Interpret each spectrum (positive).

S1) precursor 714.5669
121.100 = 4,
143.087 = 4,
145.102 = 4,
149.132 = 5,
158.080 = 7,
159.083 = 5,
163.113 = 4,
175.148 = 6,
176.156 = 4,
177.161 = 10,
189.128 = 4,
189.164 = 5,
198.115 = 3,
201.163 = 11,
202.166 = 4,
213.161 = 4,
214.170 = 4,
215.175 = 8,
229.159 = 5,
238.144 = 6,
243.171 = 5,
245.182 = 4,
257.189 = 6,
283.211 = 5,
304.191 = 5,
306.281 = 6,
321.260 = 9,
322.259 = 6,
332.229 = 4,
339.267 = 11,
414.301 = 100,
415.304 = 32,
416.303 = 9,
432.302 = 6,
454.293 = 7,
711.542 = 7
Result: Likely formula C44H75NO6 ([M+H]+, ion C44H76NO6+). Class: Steroids and steroid derivatives. (p = 0.87). It comes off at 741 s.
Candidates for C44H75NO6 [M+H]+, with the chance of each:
- CCCCCCCCC=CCCCCCCCC(=O)OC1CCC2(C)C(CCC3C2CC(O)C2(C)C(C(C)CCC(=O)NCC(=O)O)CCC32)C1 (in silico) (14%)
- not listed (86%)

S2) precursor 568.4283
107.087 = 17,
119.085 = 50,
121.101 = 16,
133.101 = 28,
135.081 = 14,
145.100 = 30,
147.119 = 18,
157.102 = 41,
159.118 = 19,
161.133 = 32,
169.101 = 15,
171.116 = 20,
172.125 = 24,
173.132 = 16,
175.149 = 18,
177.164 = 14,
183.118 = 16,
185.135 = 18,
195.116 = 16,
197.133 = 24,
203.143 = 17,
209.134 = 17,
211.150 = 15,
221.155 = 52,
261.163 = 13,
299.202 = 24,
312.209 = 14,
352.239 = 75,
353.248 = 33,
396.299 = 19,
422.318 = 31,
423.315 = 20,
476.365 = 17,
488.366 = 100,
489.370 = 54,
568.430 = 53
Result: Small ions: 161.133 C12H17+, 157.102 C12H13+, 135.081 C9H11O+, 133.101 C10H13+, 121.101 C9H13+, 119.085 C9H11+. Formula: undetermined. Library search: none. It comes off at 772 s.

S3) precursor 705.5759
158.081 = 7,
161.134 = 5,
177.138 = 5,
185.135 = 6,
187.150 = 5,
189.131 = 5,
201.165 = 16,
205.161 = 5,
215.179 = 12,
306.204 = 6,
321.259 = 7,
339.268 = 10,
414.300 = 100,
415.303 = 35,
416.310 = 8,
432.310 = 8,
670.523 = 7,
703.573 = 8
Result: Tentative composition C42H77N2O6+. Class: Steroids and steroid derivatives. Another ion of the same compound would help confirm this. (p = 0.72). It comes off at 780 s.

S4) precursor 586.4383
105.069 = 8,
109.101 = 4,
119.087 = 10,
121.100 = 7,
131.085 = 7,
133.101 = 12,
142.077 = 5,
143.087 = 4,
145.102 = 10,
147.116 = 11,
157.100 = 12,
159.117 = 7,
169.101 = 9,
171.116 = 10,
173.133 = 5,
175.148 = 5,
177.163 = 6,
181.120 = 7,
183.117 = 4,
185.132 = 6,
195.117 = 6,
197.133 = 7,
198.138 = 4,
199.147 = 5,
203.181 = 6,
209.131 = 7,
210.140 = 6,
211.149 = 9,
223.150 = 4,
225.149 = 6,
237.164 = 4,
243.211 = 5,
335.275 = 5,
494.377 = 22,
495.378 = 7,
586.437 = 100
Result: Small ions: 173.133 C13H17+, 169.101 C13H13+, 159.117 C12H15+, 145.102 C11H13+, 143.087 C11H11+, 133.101 C10H13+, 131.085 C10H11+, 109.101 C8H13+. Formula: undetermined. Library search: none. It comes off at 697 s.

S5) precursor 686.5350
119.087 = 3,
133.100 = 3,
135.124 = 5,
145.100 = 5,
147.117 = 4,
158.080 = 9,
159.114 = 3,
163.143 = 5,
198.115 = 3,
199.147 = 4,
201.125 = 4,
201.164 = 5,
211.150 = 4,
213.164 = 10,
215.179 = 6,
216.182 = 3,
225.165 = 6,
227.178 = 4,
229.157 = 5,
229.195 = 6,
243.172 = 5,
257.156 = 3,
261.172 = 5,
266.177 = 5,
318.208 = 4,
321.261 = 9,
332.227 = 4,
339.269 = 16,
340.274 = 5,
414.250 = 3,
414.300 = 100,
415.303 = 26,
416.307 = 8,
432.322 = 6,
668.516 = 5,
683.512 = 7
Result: Likely formula C42H71NO6 ([M+H]+, ion C42H72NO6+). Class: Steroids and steroid derivatives. (p = 0.87). It comes off at 738 s.
Candidates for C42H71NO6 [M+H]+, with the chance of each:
- CCCCCCC=CCCCCCCCC(=O)OC1CCC2(C)C(CCC3C2CC(O)C2(C)C(C(C)CCC(=O)NCC(=O)O)CCC32)C1 (30%)
- CCCCCCC=CCCCCCCCC(=O)OC1CCC2(C)C(C1)CC(O)C1C2CCC2(C)C(C(C)CCC(=O)NCC(=O)O)CCC12 (in silico) (4%)
- not listed (66%)

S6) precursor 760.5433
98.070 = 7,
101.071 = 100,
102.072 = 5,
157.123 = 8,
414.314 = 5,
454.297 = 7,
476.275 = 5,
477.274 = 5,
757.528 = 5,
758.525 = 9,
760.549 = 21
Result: Small ions: 157.123 C9H17O2+, 101.071 C4H9N2O+. Formula: undetermined. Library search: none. It comes off at 746 s.

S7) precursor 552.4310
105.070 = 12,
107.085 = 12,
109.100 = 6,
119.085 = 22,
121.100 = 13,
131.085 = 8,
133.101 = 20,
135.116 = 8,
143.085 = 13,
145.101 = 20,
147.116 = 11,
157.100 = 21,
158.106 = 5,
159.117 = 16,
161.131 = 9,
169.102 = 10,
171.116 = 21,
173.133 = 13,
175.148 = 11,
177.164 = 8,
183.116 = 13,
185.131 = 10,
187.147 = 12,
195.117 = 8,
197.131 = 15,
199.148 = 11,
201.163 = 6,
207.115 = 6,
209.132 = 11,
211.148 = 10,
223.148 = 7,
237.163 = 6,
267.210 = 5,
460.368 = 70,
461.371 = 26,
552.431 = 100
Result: Small ions: 173.133 C13H17+, 159.117 C12H15+, 145.101 C11H13+, 143.085 C11H11+, 133.101 C10H13+, 119.085 C9H11+, 107.085 C8H11+, 105.070 C8H9+. Formula: undetermined. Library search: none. It comes off at 799 s.

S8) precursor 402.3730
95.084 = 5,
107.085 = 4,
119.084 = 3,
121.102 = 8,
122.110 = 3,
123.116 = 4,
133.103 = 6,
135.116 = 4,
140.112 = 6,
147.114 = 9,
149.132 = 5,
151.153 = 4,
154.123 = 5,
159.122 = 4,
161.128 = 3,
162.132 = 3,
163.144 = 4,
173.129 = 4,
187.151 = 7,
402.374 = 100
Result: Ion formula C27H48NO+; adduct and structure open. It comes off at 762 s.

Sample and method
Sample origin: Homo sapiens
Mass spectrometer: maXis
Study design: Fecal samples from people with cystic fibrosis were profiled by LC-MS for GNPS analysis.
Clinical group: cystic fibrosis
Material: feces
Dataset: CF Fecal study
Keywords: cystic fibrosis, fecal
